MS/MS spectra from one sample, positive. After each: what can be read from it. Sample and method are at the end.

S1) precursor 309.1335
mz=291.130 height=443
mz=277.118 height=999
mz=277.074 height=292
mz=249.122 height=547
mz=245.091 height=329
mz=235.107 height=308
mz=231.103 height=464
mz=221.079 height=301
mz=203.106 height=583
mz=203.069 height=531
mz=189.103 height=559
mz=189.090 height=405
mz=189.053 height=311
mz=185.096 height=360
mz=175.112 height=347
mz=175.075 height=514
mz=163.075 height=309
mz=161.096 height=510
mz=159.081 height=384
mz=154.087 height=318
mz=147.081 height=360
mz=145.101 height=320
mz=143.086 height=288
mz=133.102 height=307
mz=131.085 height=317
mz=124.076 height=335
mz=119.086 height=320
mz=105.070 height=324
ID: Precursor loses C6H10O4 to 163.075, C6H10O5 to 147.081, C6H8O6 to 133.102. Fragments with one fitting formula: 154.087 C8H12NO2+, 145.101 C11H13+, 143.086 C11H11+, 133.102 C10H13+, 131.085 C10H11+, 124.076 C7H10NO+, 119.086 C9H11+, 105.070 C8H9+. Elutes at 227 s.

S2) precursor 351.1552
mz=351.153 height=483 assignment=C17H23N2O6+ precursor
mz=333.140 height=178
mz=319.129 height=504 assignment=C16H19N2O5+ (CH4O lost)
mz=319.091 height=159
mz=301.115 height=159
mz=291.129 height=185
mz=287.129 height=183
mz=277.118 height=999 assignment=C14H17N2O4+ (C3H6O2 lost)
mz=273.116 height=212
mz=273.079 height=140
mz=245.119 height=166
mz=245.090 height=158 assignment=C10H15NO6+•
mz=231.099 height=184
mz=227.107 height=175 assignment=C15H15O2+
mz=218.148 height=147
mz=217.083 height=157 assignment=C8H13N2O5+
mz=213.090 height=203
mz=202.086 height=184 assignment=C12H12NO2+
mz=201.091 height=140 assignment=C13H13O2+
mz=199.111 height=176
mz=199.076 height=132 assignment=C13H11O2+
mz=189.091 height=186 assignment=C12H13O2+
mz=185.096 height=194 assignment=C13H13O+
mz=175.075 height=139 assignment=C11H11O2+
mz=173.096 height=194 assignment=C12H13O+
mz=161.097 height=144 assignment=C11H13O+
mz=159.080 height=186 assignment=C11H11O+
mz=157.101 height=143 assignment=C12H13+
ID: Ion formula probably C17H23N2O6+. The call may need more than this one scan. Estimated probability 0.72. Elutes at 232 s.

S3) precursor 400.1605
mz=365.165 height=32
mz=365.121 height=31
mz=305.102 height=46 assignment=C16H17O6+ (C2H9NO3 lost)
mz=303.329 height=44
mz=291.123 height=37
mz=290.105 height=32
mz=277.106 height=36
mz=231.139 height=31
mz=231.101 height=35
mz=218.016 height=101
mz=217.086 height=34
mz=215.107 height=43 assignment=C14H15O2+
mz=213.092 height=36
mz=205.086 height=30
mz=189.091 height=31
mz=177.090 height=30
mz=173.096 height=37
mz=171.116 height=32
mz=163.075 height=34
mz=137.060 height=39
mz=110.060 height=30
mz=109.065 height=36
mz=102.055 height=32
mz=83.049 height=34
mz=74.097 height=999 assignment=C4H12N+
mz=69.034 height=35
mz=57.071 height=102 assignment=C4H9+
ID: Ion formula probably C18H26NO9+. A better scan would help confirm this. Estimated probability 0.76. Elutes at 236 s.

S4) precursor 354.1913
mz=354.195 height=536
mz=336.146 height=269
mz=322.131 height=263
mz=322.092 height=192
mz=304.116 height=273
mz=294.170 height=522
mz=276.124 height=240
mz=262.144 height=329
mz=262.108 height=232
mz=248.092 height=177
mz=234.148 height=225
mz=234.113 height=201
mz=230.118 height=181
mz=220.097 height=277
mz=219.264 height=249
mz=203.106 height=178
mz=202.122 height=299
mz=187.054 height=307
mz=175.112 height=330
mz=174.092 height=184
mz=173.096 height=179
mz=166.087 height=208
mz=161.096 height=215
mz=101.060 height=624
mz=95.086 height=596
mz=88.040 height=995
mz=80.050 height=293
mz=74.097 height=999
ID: Precursor loses C2H4O2 to 294.170. Formula candidates: C18H28NO6+ (score 0.77, explains 70%). Assuming C18H28NO6+: fragment formulas: 294.170 C16H24NO4+, 276.124 C15H18NO4+, 262.144 C15H20NO3+, 234.113 C13H16NO3+, 220.097 C12H14NO3+, 203.106 C13H15O2+, 175.112 C12H15O+, 174.092 C11H12NO+, 173.096 C12H13O+, 166.087 C9H12NO2+, 161.096 C11H13O+, 101.060 C5H9O2+, 95.086 C7H11+. Elutes at 237 s.

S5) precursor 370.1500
mz=370.145 height=138
mz=352.139 height=79 assignment=C17H22NO7+ (H2O lost)
mz=338.124 height=156 assignment=C16H20NO7+ (CH4O lost)
mz=335.114 height=91 assignment=C17H19O7+ (H2O + NH3 lost)
mz=320.113 height=135 assignment=C16H18NO6+ (CH6O2 lost)
mz=292.118 height=123 assignment=C15H18NO5+ (C2H6O3 lost)
mz=278.103 height=137 assignment=C14H16NO5+ (C3H8O3 lost)
mz=274.109 height=98 assignment=C15H16NO4+ (C2H8O4 lost)
mz=264.123 height=78 assignment=C14H18NO4+
mz=260.093 height=87 assignment=C14H14NO4+
mz=250.107 height=85 assignment=C13H16NO4+
mz=247.111 height=95
mz=246.114 height=81 assignment=C14H16NO3+
mz=246.079 height=83
mz=232.098 height=95 assignment=C13H14NO3+
mz=208.119 height=758 assignment=C8H18NO5+
mz=208.097 height=79 assignment=C11H14NO3+
mz=205.085 height=92
mz=177.091 height=76 assignment=C11H13O2+
mz=145.101 height=84 assignment=C11H13+
mz=124.076 height=80 assignment=C7H10NO+
mz=109.065 height=88 assignment=C7H9O+
mz=93.070 height=81 assignment=C7H9+
mz=89.060 height=174 assignment=C4H9O2+
mz=86.097 height=188 assignment=C5H12N+
mz=74.097 height=999 assignment=C4H12N+
mz=59.050 height=101 assignment=C3H7O+
mz=57.071 height=78 assignment=C4H9+
ID: Ion formula probably C17H24NO8+. Estimated probability 0.78. Elutes at 239 s.

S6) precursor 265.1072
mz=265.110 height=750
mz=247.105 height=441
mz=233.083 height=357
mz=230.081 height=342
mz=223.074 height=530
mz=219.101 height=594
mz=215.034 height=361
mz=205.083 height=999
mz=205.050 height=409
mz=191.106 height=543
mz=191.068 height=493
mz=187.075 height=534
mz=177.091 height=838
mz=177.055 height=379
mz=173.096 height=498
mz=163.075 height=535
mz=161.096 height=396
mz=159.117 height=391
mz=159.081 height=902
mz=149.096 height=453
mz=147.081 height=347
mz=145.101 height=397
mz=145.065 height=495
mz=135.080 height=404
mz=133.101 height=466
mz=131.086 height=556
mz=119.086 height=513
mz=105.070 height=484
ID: Precursor loses C2H2O3 to 191.106. Fragments with one fitting formula: 173.096 C12H13O+, 159.117 C12H15+, 159.081 C11H11O+, 149.096 C10H13O+, 147.081 C10H11O+, 145.065 C10H9O+, 135.080 C9H11O+, 133.101 C10H13+, 131.086 C10H11+, 119.086 C9H11+, 105.070 C8H9+. Elutes at 241 s.

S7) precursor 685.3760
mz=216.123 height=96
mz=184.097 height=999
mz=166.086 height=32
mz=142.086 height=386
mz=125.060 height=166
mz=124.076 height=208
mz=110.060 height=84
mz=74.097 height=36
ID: Fragments with one fitting formula: 142.086 C7H12NO2+, 125.060 C7H9O2+, 124.076 C7H10NO+, 110.060 C6H8NO+. Formula candidates: C30H57N2O15+ (score 0.19, explains 92%). Elutes at 242 s.

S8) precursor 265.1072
mz=265.107 height=604 assignment=C14H17O5+ precursor
mz=247.094 height=340
mz=219.100 height=490
mz=205.123 height=378
mz=205.084 height=999
mz=205.049 height=471 assignment=C11H9O4+ (C3H8O lost)
mz=191.106 height=442
mz=191.069 height=471
mz=187.111 height=358 assignment=C13H15O+ (CH2O4 lost)
mz=187.076 height=528 assignment=C12H11O2+ (C2H6O3 lost)
mz=177.091 height=974 assignment=C11H13O2+ (C3H4O3 lost)
mz=177.055 height=360 assignment=C10H9O3+ (C4H8O2 lost)
mz=173.096 height=476 assignment=C12H13O+ (C2H4O4 lost)
mz=173.060 height=291 assignment=C11H9O2+ (C3H8O3 lost)
mz=163.075 height=581 assignment=C10H11O2+
mz=161.096 height=328 assignment=C11H13O+
mz=159.116 height=378 assignment=C12H15+
mz=159.081 height=707 assignment=C11H11O+
mz=149.096 height=334 assignment=C10H13O+
mz=149.059 height=389
mz=147.080 height=301 assignment=C10H11O+
mz=145.101 height=488 assignment=C11H13+
mz=145.065 height=517 assignment=C10H9O+
mz=135.081 height=434 assignment=C9H11O+
mz=131.086 height=618 assignment=C10H11+
mz=119.086 height=409 assignment=C9H11+
mz=107.086 height=363 assignment=C8H11+
mz=105.070 height=399 assignment=C8H9+
ID: Ion formula C14H17O5+; adduct and structure open. Estimated probability 0.99. Elutes at 249 s.

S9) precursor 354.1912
mz=354.194 height=505 assignment=C18H28NO6+ precursor
mz=322.167 height=147 assignment=C17H24NO5+ (CH4O lost)
mz=322.129 height=232
mz=304.118 height=165
mz=294.170 height=999
mz=294.134 height=177 assignment=C15H20NO5+ (C3H8O lost)
mz=276.125 height=178
mz=276.090 height=161
mz=262.144 height=415 assignment=C15H20NO3+ (C3H8O3 lost)
mz=262.109 height=177
mz=234.149 height=276 assignment=C14H20NO2+
mz=230.117 height=193
mz=205.122 height=163 assignment=C13H17O2+
mz=203.107 height=188 assignment=C13H15O2+
mz=202.123 height=409 assignment=C13H16NO+
mz=175.112 height=260 assignment=C12H15O+
mz=173.096 height=174 assignment=C12H13O+
mz=166.086 height=318 assignment=C9H12NO2+
mz=161.097 height=252 assignment=C11H13O+
mz=157.101 height=172 assignment=C12H13+
mz=145.101 height=200 assignment=C11H13+
mz=140.071 height=194 assignment=C7H10NO2+
mz=119.086 height=282 assignment=C9H11+
mz=102.055 height=197 assignment=C4H8NO2+
mz=95.086 height=727 assignment=C7H11+
mz=88.040 height=950 assignment=C3H6NO2+
mz=80.050 height=523 assignment=C5H6N+
mz=74.097 height=739 assignment=C4H12N+
ID: C18H28NO6+; most likely C18H27NO6 as [M+H]+. No structure assigned. Class: Carboxylic acids and derivatives. Estimated probability 0.86. Elutes at 251 s.

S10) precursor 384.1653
mz=384.167 height=108 assignment=C18H26NO8+ precursor
mz=352.140 height=109 assignment=C17H22NO7+ (CH4O lost)
mz=349.127 height=75
mz=334.130 height=73 assignment=C17H20NO6+ (CH6O2 lost)
mz=321.134 height=76 assignment=C17H21O6+ (CH5NO2 lost)
mz=320.114 height=70 assignment=C16H18NO6+ (C2H8O2 lost)
mz=310.130 height=63 assignment=C15H20NO6+ (C3H6O2 lost)
mz=306.134 height=104 assignment=C16H20NO5+ (C2H6O3 lost)
mz=303.122 height=58
mz=292.121 height=89
mz=289.107 height=103 assignment=C16H17O5+ (C2H9NO3 lost)
mz=278.105 height=60
mz=275.128 height=70 assignment=C16H19O4+
mz=274.109 height=81 assignment=C15H16NO4+
mz=246.114 height=72
mz=232.098 height=61 assignment=C13H14NO3+
mz=231.101 height=59
mz=201.091 height=93 assignment=C13H13O2+
mz=196.097 height=88 assignment=C10H14NO3+
mz=189.091 height=57 assignment=C12H13O2+
mz=157.101 height=74 assignment=C12H13+
mz=137.060 height=69 assignment=C8H9O2+
mz=119.086 height=63 assignment=C9H11+
mz=105.070 height=57 assignment=C8H9+
mz=95.050 height=65 assignment=C6H7O+
mz=83.050 height=64 assignment=C5H7O+
mz=74.097 height=999 assignment=C4H12N+
mz=57.071 height=131 assignment=C4H9+
ID: Ion formula probably C18H26NO8+. Estimated probability 0.70. Elutes at 254 s.

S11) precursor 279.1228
mz=279.125 height=731 assignment=C15H19O5+ precursor
mz=261.112 height=349 assignment=C15H17O4+ (H2O lost)
mz=247.100 height=393
mz=233.117 height=574 assignment=C14H17O3+ (CH2O2 lost)
mz=219.099 height=999
mz=219.063 height=564
mz=215.107 height=413 assignment=C14H15O2+ (CH2O2 + H2O lost)
mz=205.120 height=366
mz=205.084 height=565
mz=201.091 height=635 assignment=C13H13O2+ (C2H6O3 lost)
mz=191.106 height=642
mz=191.069 height=493
mz=187.112 height=400 assignment=C13H15O+ (C2H4O4 lost)
mz=187.075 height=381 assignment=C12H11O2+ (C3H8O3 lost)
mz=177.091 height=612 assignment=C11H13O2+
mz=173.096 height=869 assignment=C12H13O+
mz=173.060 height=380 assignment=C11H9O2+
mz=163.075 height=525 assignment=C10H11O2+
mz=159.081 height=642 assignment=C11H11O+
mz=149.096 height=366 assignment=C10H13O+
mz=147.081 height=315 assignment=C10H11O+
mz=145.101 height=599 assignment=C11H13+
mz=145.065 height=445 assignment=C10H9O+
mz=135.081 height=324 assignment=C9H11O+
mz=131.085 height=416 assignment=C10H11+
mz=119.086 height=356 assignment=C9H11+
mz=105.070 height=374 assignment=C8H9+
mz=99.045 height=333 assignment=C5H7O2+
ID: Ion formula C15H19O5+; adduct and structure open. Estimated probability 1.00. Elutes at 258 s.

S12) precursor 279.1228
mz=279.125 height=694 assignment=C15H19O5+ precursor
mz=261.113 height=373 assignment=C15H17O4+ (H2O lost)
mz=247.099 height=330
mz=233.117 height=523
mz=219.100 height=999
mz=219.064 height=485
mz=215.107 height=494 assignment=C14H15O2+ (CH2O2 + H2O lost)
mz=205.122 height=399
mz=205.086 height=662 assignment=C12H13O3+ (C3H6O2 lost)
mz=201.090 height=619
mz=191.106 height=578
mz=191.069 height=442
mz=187.112 height=421 assignment=C13H15O+ (C2H4O4 lost)
mz=187.075 height=471
mz=177.091 height=604 assignment=C11H13O2+
mz=175.075 height=325 assignment=C11H11O2+
mz=173.096 height=859 assignment=C12H13O+
mz=173.060 height=350 assignment=C11H9O2+
mz=163.075 height=425 assignment=C10H11O2+
mz=161.096 height=441 assignment=C11H13O+
mz=159.117 height=415 assignment=C12H15+
mz=159.080 height=804 assignment=C11H11O+
mz=147.080 height=420 assignment=C10H11O+
mz=145.101 height=660 assignment=C11H13+
mz=145.065 height=369 assignment=C10H9O+
mz=131.086 height=483 assignment=C10H11+
mz=119.086 height=410 assignment=C9H11+
mz=105.070 height=362 assignment=C8H9+
ID: Ion formula C15H19O5+; adduct and structure open. Estimated probability 1.00. Elutes at 263 s.

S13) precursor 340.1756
mz=340.177 height=610 assignment=C17H26NO6+ precursor
mz=322.130 height=208
mz=308.152 height=235
mz=308.111 height=292
mz=294.170 height=531 assignment=C16H24NO4+ (CH2O2 lost)
mz=280.119 height=351 assignment=C14H18NO5+ (C3H8O lost)
mz=262.144 height=500 assignment=C15H20NO3+ (C2H6O3 lost)
mz=262.108 height=451 assignment=C14H16NO4+ (C3H10O2 lost)
mz=248.093 height=254
mz=234.148 height=273
mz=234.114 height=234
mz=230.117 height=268
mz=220.097 height=285 assignment=C12H14NO3+
mz=217.843 height=280
mz=217.123 height=227 assignment=C14H17O2+
mz=207.138 height=208 assignment=C13H19O2+
mz=203.106 height=423
mz=202.122 height=440 assignment=C13H16NO+
mz=175.112 height=488 assignment=C12H15O+
mz=173.096 height=199 assignment=C12H13O+
mz=166.086 height=278 assignment=C9H12NO2+
mz=161.096 height=309 assignment=C11H13O+
mz=133.101 height=280 assignment=C10H13+
mz=119.085 height=262 assignment=C9H11+
mz=95.086 height=581 assignment=C7H11+
mz=80.050 height=320 assignment=C5H6N+
mz=74.097 height=999 assignment=C4H12N+
mz=74.024 height=209 assignment=C2H4NO2+
ID: C17H26NO6+; most likely C17H25NO6 as [M+H]+. No structure assigned. Class: Carboxylic acids and derivatives. Estimated probability 0.78. Elutes at 265 s.

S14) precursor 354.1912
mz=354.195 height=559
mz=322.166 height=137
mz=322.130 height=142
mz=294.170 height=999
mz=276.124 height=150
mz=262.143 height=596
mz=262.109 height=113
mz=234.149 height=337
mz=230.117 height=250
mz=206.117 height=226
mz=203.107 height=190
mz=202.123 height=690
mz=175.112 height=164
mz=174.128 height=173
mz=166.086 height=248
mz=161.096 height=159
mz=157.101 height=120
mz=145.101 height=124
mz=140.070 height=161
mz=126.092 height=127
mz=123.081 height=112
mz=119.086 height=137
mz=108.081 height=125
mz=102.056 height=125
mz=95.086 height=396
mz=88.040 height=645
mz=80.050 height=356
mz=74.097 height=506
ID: Precursor loses CH4O to 322.166, C2H4O2 to 294.170, C6H12O6 to 174.128. Fragments with one fitting formula: 174.128 C12H16N+, 157.101 C12H13+, 145.101 C11H13+, 126.092 C7H12NO+, 123.081 C8H11O+, 119.086 C9H11+, 108.081 C7H10N+, 102.056 C4H8NO2+, 95.086 C7H11+, 88.040 C3H6NO2+, 80.050 C5H6N+, 74.097 C4H12N+. Elutes at 268 s.

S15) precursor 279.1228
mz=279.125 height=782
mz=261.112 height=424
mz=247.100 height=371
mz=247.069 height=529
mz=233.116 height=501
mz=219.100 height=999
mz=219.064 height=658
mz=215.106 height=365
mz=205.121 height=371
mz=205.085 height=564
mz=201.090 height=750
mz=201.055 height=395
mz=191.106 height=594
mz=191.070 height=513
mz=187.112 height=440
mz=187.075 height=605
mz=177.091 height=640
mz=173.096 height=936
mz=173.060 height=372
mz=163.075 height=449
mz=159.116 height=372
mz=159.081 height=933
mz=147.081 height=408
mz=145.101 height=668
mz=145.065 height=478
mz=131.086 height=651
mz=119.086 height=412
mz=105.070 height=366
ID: Precursor loses H2O to 261.112, CH2O2 + H2O to 215.106, C5H8O4 to 147.081. Fragments with one fitting formula: 173.096 C12H13O+, 159.081 C11H11O+, 145.101 C11H13+, 145.065 C10H9O+, 131.086 C10H11+, 119.086 C9H11+, 105.070 C8H9+. Elutes at 270 s.

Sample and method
Source given for the study: environmental samples
Instrument: Q Exactive HF
Preparation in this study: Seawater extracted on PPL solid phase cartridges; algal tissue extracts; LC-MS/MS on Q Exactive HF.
Water position: Mid_water
Setting: kelp forest site 1
Material: seawater dissolved organic matter
Extract: PPL solid phase extraction
Project: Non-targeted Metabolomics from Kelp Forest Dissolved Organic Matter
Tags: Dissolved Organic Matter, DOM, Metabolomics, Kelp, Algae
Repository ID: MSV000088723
